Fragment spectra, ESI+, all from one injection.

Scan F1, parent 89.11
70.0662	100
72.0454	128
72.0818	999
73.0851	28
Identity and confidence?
Low-mass fragments fit 72.0818 C4H10N+. No formula scored well. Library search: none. It comes off at 9.2 min.

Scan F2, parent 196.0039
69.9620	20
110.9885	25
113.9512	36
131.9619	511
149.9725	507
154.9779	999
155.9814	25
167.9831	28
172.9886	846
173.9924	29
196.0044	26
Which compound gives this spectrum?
Likely inorganic or metal-containing ion. (p = 0.80). It comes off at 9.2 min.

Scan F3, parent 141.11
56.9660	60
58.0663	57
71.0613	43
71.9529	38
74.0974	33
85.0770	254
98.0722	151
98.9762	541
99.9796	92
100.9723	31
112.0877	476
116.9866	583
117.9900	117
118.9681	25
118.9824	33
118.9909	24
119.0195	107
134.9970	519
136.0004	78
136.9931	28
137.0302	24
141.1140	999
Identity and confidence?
No formula scored well. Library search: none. It comes off at 9.3 min.

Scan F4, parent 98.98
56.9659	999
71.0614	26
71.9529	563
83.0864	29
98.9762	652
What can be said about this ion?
Likely inorganic or metal-containing ion. (p = 0.80). It comes off at 9.3 min.

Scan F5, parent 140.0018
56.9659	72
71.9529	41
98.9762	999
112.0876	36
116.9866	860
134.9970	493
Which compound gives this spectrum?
Likely inorganic or metal-containing ion. (p = 0.80). It comes off at 9.3 min.

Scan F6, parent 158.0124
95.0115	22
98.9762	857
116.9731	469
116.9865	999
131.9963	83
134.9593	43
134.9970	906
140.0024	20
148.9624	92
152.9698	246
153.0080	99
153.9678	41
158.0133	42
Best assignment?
Likely inorganic or metal-containing ion. (p = 0.80). It comes off at 9.3 min.

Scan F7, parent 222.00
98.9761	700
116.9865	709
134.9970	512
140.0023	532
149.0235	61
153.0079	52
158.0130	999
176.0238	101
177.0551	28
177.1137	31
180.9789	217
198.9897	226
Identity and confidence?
Likely metal adduct ion. (p = 0.60). It comes off at 9.3 min.

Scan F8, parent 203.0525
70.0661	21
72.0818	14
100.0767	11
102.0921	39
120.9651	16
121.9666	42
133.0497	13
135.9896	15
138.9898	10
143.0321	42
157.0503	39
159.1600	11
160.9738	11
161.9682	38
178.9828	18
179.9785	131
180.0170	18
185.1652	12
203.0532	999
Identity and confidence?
No formula scored well. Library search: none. It comes off at 9.3 min.

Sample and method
Organism or sample type: Avena barbata
Instrument: Q Exactive
Preparation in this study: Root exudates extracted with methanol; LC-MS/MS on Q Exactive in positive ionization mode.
Time: 3 weeks
Material: root exudate
Extract: methanol
Setting: hydroponic culture
Method: positive mode, MS/MS, Q Exactive
Study: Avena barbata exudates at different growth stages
